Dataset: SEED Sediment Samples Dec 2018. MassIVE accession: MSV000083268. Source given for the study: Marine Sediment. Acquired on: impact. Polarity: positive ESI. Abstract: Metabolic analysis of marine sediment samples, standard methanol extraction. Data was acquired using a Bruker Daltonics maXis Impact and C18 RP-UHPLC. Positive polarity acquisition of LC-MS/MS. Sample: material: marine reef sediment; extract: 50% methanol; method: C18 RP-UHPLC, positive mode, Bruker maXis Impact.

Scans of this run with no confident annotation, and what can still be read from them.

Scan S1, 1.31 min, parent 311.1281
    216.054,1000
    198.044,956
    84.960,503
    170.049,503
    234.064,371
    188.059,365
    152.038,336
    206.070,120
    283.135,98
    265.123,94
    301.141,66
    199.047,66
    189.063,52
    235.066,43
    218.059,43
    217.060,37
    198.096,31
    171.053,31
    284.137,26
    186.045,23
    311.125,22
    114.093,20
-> Reads as calcium adduct ion (CaC13H23N2O4+). Estimated probability 0.59.

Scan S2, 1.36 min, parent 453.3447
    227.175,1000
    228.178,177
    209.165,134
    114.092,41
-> Ion formula probably C24H45N4O4+. Estimated probability 0.74.
Annotated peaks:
  114.092 C6H12NO+
  209.165 C12H21N2O+
  227.175 C12H23N2O2+

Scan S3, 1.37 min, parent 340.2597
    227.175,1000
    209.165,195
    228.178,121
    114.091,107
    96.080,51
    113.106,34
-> Ion formula probably C18H34N3O3+. Estimated probability 0.66.
Ranked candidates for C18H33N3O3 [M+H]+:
  O=C1CCCCCNC(=O)CCCCCNC(=O)CCCCCN1 (0.45)
  not listed (0.55)
Annotated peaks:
  96.080 C6H10N+
  114.091 C6H12NO+
  209.165 C12H21N2O+
  227.175 C12H23N2O2+

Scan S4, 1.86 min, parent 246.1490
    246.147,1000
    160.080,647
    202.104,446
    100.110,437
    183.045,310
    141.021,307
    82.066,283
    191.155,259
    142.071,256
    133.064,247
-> Ion formula probably C15H20NO2+. This scan alone may not settle the call. Some main peaks are unassigned, so the spectrum may be mixed.

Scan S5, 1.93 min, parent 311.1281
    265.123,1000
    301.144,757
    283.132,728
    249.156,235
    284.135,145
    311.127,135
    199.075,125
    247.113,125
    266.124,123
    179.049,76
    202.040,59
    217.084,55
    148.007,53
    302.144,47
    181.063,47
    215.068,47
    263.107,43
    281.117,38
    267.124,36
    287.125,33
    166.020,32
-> Ion formula probably C19H19O4+.

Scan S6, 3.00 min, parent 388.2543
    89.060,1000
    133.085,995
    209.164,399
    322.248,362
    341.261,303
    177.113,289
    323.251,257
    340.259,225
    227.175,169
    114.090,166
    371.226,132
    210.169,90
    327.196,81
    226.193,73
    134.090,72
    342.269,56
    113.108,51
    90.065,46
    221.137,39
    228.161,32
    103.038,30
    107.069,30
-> Tentatively Octaethylene glycol, OCCOCCOCCOCCOCCOCCOCCOCCO (C16H34O9, [M+NH4]+). Class: Organooxygen compounds. Estimated probability 0.65.
Ranked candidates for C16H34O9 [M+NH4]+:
  Octaethylene glycol, OCCOCCOCCOCCOCCOCCOCCOCCO (0.65)
  not listed (0.35)
Annotated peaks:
  89.060 C4H9O2+
  133.085 C6H13O3+
  177.113 C8H17O4+
  371.226 C16H35O9+

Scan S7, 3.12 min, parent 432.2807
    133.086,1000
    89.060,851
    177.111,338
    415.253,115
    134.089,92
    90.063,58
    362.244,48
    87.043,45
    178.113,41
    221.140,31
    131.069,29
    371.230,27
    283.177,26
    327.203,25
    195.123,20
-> [M+NH4]+ of C18H38O10, probably Nonaethylene glycol, OCCOCCOCCOCCOCCOCCOCCOCCOCCO. Class: Organooxygen compounds. Estimated probability 0.87.
Ranked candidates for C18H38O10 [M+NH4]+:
  Nonaethylene glycol, OCCOCCOCCOCCOCCOCCOCCOCCOCCO (0.87)
  not listed (0.13)
Annotated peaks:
  87.043 C4H7O2+
  89.060 C4H9O2+
  133.086 C6H13O3+
  177.111 C8H17O4+
  415.253 C18H39O10+

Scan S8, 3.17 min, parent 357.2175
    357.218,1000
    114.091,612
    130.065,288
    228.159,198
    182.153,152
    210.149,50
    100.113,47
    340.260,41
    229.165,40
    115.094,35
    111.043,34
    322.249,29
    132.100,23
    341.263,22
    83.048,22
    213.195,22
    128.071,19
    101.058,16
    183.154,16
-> Ion formula probably C21H29N2O3+. Estimated probability 0.51.
Annotated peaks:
  100.113 C6H14N+
  114.091 C6H12NO+
  130.065 C9H8N+
  182.153 C11H20NO+
  210.149 C12H20NO2+
  228.159 C12H22NO3+
  357.218 precursor

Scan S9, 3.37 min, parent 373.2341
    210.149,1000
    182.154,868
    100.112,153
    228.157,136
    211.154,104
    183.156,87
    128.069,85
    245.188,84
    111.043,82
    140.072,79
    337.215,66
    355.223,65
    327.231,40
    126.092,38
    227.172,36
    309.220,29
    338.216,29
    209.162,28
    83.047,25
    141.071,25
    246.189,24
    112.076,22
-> [M+H]+ of C18H32N2O6, probably O=C(O)CCCCC(=O)NCCCCCCNC(=O)CCCCC(=O)O. This scan alone may not settle the call. Estimated probability 0.71.
Ranked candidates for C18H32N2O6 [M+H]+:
  O=C(O)CCCCC(=O)NCCCCCCNC(=O)CCCCC(=O)O (0.71)
  not listed (0.29)
Annotated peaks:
  100.112 C6H14N+
  111.043 C6H7O2+
  128.069 C6H10NO2+
  182.154 C11H20NO+
  210.149 C12H20NO2+
  355.223 C18H31N2O5+

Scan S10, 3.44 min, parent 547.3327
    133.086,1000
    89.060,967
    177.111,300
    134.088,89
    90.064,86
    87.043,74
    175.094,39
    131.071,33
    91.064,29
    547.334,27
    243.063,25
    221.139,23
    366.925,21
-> [M+H]+ of C24H50O13, probably dodecaethylene glycol, OCCOCCOCCOCCOCCOCCOCCOCCOCCOCCOCCOCCO. Estimated probability 0.83.
Ranked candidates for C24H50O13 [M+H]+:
  dodecaethylene glycol, OCCOCCOCCOCCOCCOCCOCCOCCOCCOCCOCCOCCO (0.83)
  not listed (0.17)
Annotated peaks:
  87.043 C4H7O2+
  89.060 C4H9O2+
  133.086 C6H13O3+
  177.111 C8H17O4+
  547.334 precursor

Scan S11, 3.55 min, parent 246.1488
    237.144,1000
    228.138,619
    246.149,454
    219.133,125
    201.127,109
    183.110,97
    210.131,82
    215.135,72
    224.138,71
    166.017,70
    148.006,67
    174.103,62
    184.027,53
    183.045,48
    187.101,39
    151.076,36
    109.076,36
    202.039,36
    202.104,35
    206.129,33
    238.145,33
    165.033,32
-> Precursor loses H2O to 228.138, CH3NO to 201.127.

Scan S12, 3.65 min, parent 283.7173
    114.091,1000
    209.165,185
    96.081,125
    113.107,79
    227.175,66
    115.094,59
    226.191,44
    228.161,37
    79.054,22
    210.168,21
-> Not annotated.

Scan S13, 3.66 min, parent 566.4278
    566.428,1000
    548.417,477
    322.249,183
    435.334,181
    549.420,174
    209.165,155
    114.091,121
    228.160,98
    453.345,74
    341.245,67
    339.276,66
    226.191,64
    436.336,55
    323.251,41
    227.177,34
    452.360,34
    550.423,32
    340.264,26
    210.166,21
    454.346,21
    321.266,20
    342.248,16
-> C30H56N5O5+; most likely C30H55N5O5 as [M+H]+. No structure assigned. Estimated probability 0.85.
Ranked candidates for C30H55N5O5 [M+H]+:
  O=C1CCCCCNC(=O)CCCCCNC(=O)CCCCCNC(=O)CCCCCNC(=O)CCCCCN1 (0.45)
  not listed (0.55)
Annotated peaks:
  114.091 C6H12NO+
  209.165 C12H21N2O+
  226.191 C12H24N3O+
  228.160 C12H22NO3+
  322.249 C18H32N3O2+
  452.360 C24H46N5O3+
  548.417 C30H54N5O4+
  566.428 precursor

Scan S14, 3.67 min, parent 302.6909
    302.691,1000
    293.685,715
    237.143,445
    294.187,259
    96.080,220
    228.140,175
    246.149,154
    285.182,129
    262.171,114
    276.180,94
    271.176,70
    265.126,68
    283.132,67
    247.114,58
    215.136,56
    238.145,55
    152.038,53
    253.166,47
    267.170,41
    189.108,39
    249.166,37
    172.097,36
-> Small ions: 96.080 C6H10N+.

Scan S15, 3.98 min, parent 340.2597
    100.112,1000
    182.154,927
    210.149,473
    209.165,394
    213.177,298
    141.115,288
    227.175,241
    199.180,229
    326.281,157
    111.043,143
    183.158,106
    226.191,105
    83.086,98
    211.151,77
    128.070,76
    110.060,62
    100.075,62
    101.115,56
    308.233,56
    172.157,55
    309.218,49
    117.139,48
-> Ion formula probably C18H34N3O3+. Estimated probability 0.61.
Ranked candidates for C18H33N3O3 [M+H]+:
  O=C1CCCCCNC(=O)CCCCC(=O)NCCCCCCN1 (in silico) (0.23)
  not listed (0.77)
Annotated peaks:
  83.086 C6H11+
  100.075 C5H10NO+
  100.112 C6H14N+
  110.060 C6H8NO+
  111.043 C6H7O2+
  117.139 C6H17N2+
  128.070 C6H10NO2+
  182.154 C11H20NO+
  199.180 C11H23N2O+
  209.165 C12H21N2O+
  210.149 C12H20NO2+
  226.191 C12H24N3O+
  227.175 C12H23N2O2+
  308.233 C17H30N3O2+
